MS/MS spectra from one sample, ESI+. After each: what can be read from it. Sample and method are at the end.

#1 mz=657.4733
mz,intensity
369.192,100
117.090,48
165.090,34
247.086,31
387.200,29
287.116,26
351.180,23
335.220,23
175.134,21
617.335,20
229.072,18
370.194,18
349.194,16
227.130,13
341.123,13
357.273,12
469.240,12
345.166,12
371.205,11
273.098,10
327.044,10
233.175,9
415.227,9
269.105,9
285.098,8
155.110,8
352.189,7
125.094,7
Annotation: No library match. No formula scored well. It comes off at 6.0 min.

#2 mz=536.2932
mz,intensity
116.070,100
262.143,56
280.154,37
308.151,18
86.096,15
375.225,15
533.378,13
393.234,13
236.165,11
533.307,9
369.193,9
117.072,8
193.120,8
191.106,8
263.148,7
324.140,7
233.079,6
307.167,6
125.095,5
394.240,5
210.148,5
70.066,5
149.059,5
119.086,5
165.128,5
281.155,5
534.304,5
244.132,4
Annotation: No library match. No formula scored well. By mass alone: 116.070 C5H10NO2+, 86.096 C5H12N+. Commonly read as 86.096 (leucine or isoleucine immonium), though other structures fit. It comes off at 5.8 min.

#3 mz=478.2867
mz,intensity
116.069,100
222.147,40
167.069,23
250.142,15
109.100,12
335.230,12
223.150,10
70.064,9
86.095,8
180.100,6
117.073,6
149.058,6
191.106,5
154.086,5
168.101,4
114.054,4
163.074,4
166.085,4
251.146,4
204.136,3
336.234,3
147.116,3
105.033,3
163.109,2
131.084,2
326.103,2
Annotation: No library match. No formula scored well. By mass alone: 116.069 C5H10NO2+, 86.095 C5H12N+, 70.064 C4H8N+. It comes off at 6.0 min.

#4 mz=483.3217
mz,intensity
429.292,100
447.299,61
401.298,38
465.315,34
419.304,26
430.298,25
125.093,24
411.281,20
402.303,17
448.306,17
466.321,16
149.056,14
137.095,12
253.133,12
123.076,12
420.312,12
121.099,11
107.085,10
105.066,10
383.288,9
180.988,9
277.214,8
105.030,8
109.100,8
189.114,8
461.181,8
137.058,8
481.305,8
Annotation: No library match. Candidate ion formulas, none certain: C29H43N2O4+ (95% of fragment height). The first would be C29H42N2O4 as [M+H]+. Assuming C29H43N2O4+: assigned ions: 465.315 C29H41N2O3+, 447.299 C29H39N2O2+, 429.292 C29H37N2O+, 419.304 C28H39N2O+, 411.281 C29H35N2+, 401.298 C28H37N2+, 383.288 C21H39N2O4+, 253.133 C16H17N2O+, 189.114 C9H17O4+, 149.056 C4H9N2O4+, 137.095 C9H13O+, 137.058 C8H9O2+, 123.076 C3H11N2O3+, 121.099 C4H13N2O2+, 109.100 C8H13+, 107.085 C8H11+, 105.066 C3H9N2O2+, 105.030 C2H5N2O3+. Precursor loses H2O to 465.315, 2 H2O to 447.299, 3 H2O to 429.292, CH2O2 + H2O to 419.304. It comes off at 6.3 min.

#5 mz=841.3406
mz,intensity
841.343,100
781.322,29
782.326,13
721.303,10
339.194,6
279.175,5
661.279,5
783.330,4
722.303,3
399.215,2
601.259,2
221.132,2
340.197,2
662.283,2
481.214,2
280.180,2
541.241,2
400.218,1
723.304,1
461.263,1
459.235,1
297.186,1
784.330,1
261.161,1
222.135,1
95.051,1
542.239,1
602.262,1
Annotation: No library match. No formula scored well. Precursor loses C2H4O2 to 781.322, C6H12O6 to 661.279. It comes off at 5.7 min.

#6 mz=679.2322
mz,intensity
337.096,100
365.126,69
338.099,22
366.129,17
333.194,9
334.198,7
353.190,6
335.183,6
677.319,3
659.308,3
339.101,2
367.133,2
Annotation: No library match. Candidate ion formulas, none certain: C43H35O8+ (88% of fragment height). It comes off at 6.6 min.

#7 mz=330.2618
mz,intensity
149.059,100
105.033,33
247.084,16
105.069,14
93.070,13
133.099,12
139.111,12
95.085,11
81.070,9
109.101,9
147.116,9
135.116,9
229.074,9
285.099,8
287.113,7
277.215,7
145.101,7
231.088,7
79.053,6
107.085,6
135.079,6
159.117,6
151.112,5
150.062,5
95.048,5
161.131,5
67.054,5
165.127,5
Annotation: Likely formula C18H32O4 ([M+NH4]+, ion C18H36NO4+). It comes off at 5.9 min.
Assigned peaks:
  67.054 C5H7+
  79.053 C6H7+
  81.070 C6H9+
  93.070 C7H9+
  95.048 C6H7O+
  95.085 C7H11+
  105.033 C7H5O+
  105.069 C8H9+
  107.085 C8H11+
  109.101 C8H13+
  135.116 C10H15+
  139.111 C9H15O+
  145.101 C11H13+
  147.116 C11H15+
  149.059 C9H9O2+
  151.112 C10H15O+
  159.117 C12H15+
  161.131 C12H17+
  165.127 C11H17O+
  277.215 C18H29O2+ (2 H2O + NH3 lost)

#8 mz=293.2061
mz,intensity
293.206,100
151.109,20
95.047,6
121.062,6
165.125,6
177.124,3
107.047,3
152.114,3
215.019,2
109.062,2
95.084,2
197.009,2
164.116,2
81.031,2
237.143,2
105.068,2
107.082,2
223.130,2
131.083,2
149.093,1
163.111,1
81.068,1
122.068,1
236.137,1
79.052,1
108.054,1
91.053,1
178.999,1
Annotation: Best ion formula, uncertain: C16H30NaO3+. A better scan would help confirm this. It comes off at 6.3 min.
Assigned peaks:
  81.031 C3H6NaO+
  95.047 C4H8NaO+
  107.047 C5H8NaO+
  109.062 C5H10NaO+
  121.062 C6H10NaO+
  149.093 C8H14NaO+
  151.109 C8H16NaO+
  163.111 C9H16NaO+
  165.125 C9H18NaO+
  177.124 C10H18NaO+
  223.130 C11H20NaO3+ (C5H10 lost)
  293.206 precursor

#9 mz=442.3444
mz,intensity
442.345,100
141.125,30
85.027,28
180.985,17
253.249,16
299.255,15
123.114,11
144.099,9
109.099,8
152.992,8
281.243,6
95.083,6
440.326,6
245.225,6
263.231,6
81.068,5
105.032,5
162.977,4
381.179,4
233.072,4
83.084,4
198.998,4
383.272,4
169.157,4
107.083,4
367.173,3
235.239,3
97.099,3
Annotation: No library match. No formula scored well. Precursor loses C3H9N to 383.272. By mass alone: 83.084 C6H11+. It comes off at 6.3 min.

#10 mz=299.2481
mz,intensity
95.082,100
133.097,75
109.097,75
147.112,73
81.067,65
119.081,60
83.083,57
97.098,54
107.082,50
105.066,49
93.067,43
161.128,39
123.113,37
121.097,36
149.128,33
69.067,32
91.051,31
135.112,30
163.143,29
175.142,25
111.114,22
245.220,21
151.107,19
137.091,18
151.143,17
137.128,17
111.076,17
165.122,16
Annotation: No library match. No formula scored well. It comes off at 6.8 min.

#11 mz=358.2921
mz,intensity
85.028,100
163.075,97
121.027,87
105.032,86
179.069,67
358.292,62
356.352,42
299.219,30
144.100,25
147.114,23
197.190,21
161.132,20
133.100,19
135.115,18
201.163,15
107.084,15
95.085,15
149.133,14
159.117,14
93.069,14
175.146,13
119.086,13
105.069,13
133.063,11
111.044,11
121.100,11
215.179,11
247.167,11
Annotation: The ion is C20H40NO4+. A better scan would help confirm this. It comes off at 5.9 min.
Assigned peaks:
  85.028 C4H5O2+
  93.069 C7H9+
  95.085 C7H11+
  105.032 C7H5O+
  105.069 C8H9+
  107.084 C8H11+
  111.044 C6H7O2+
  119.086 C9H11+
  121.027 C7H5O2+
  121.100 C9H13+
  133.063 C9H9O+
  133.100 C10H13+
  144.100 C7H14NO2+
  149.133 C11H17+
  159.117 C12H15+
  161.132 C12H17+
  163.075 C10H11O2+
  197.190 C13H25O+
  299.219 C17H31O4+ (C3H9N lost)
  358.292 precursor

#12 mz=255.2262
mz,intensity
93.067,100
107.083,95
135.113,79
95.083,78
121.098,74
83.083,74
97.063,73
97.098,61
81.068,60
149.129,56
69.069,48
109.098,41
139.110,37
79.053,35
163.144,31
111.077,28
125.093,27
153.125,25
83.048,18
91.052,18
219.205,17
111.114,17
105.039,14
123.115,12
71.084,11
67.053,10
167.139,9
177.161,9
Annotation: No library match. No formula scored well. Precursor loses 2 H2O to 219.205. It comes off at 6.5 min.

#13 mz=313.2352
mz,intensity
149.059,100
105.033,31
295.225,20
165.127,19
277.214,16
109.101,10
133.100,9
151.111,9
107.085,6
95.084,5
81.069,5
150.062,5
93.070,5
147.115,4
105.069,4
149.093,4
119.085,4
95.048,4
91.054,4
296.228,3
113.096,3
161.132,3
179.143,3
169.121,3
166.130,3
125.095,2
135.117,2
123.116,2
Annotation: The ion is C18H33O4+. A better scan would help confirm this. It comes off at 5.8 min.
Assigned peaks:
  81.069 C6H9+
  93.070 C7H9+
  95.084 C7H11+
  105.033 C7H5O+
  105.069 C8H9+
  107.085 C8H11+
  109.101 C8H13+
  133.100 C10H13+
  149.059 C9H9O2+
  151.111 C10H15O+
  165.127 C11H17O+
  277.214 C18H29O2+ (2 H2O lost)
  295.225 C18H31O3+ (H2O lost)

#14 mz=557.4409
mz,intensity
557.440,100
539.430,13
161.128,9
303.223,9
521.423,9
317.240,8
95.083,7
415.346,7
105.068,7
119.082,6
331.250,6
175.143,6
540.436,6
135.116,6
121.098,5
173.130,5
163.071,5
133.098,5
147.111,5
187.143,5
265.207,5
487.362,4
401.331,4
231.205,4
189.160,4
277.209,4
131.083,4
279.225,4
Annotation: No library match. No formula scored well. Precursor loses H2O to 539.430, 2 H2O to 521.423. By mass alone: 147.111 C6H15N2O2+. It comes off at 6.6 min.

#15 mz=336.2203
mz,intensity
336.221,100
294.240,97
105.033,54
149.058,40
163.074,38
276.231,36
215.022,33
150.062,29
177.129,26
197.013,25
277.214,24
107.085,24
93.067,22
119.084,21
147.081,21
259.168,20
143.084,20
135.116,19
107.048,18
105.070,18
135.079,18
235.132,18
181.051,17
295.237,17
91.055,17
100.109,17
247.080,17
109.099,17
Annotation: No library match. No formula scored well. It comes off at 5.9 min.

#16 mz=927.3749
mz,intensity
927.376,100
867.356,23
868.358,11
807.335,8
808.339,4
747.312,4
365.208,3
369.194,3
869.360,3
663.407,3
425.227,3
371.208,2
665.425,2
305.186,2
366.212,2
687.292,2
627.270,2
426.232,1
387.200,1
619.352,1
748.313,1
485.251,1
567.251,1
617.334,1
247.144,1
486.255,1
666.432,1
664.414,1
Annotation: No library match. No formula scored well. Precursor loses C2H4O2 to 867.356, C6H12O6 to 747.312. It comes off at 5.9 min.

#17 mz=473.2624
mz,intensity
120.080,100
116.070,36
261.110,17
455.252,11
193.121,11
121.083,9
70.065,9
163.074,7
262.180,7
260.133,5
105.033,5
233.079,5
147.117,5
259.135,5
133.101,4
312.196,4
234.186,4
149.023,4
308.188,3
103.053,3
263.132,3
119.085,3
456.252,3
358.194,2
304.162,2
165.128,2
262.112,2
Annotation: Best ion formula, uncertain: C26H37N2O6+. A better scan would help confirm this. It comes off at 5.8 min.
Assigned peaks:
  70.065 C4H8N+
  105.033 C7H5O+
  116.070 C5H10NO2+
  120.080 C8H10N+
  133.101 C10H13+
  147.117 C11H15+
  163.074 C10H11O2+
  193.121 C12H17O2+
  259.135 C16H19O3+
  262.180 C16H24NO2+
  455.252 C26H35N2O5+ (H2O lost)

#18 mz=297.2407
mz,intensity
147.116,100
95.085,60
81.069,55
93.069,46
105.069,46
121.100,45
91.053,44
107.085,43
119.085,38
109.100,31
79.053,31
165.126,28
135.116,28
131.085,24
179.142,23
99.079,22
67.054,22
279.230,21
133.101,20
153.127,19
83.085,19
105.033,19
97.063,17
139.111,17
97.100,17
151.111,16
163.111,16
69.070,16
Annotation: The ion is C18H33O3+. A better scan would help confirm this. It comes off at 5.9 min.
Assigned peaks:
  67.054 C5H7+
  69.070 C5H9+
  79.053 C6H7+
  81.069 C6H9+
  83.085 C6H11+
  91.053 C7H7+
  93.069 C7H9+
  95.085 C7H11+
  97.063 C6H9O+
  97.100 C7H13+
  99.079 C6H11O+
  105.033 C7H5O+
  105.069 C8H9+
  107.085 C8H11+
  109.100 C8H13+
  119.085 C9H11+
  121.100 C9H13+
  131.085 C10H11+
  133.101 C10H13+
  135.116 C10H15+
  139.111 C9H15O+
  147.116 C11H15+
  151.111 C10H15O+
  153.127 C10H17O+
  163.111 C11H15O+
  179.142 C12H19O+
  279.230 C18H31O2+ (H2O lost)

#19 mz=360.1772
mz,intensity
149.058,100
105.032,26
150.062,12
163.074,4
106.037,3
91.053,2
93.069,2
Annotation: The ion is C20H26NO5+. A better scan would help confirm this. It comes off at 6.0 min.
Assigned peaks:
  105.032 C7H5O+
  149.058 C9H9O2+

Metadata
Species: Homo sapiens
Acquired on: maXis
Preparation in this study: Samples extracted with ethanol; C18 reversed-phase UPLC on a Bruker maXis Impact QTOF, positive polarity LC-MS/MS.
Clinical group: healthy late preterm infant
Material: feces
Method: C18 RP-UPLC maXis Impact positive mode
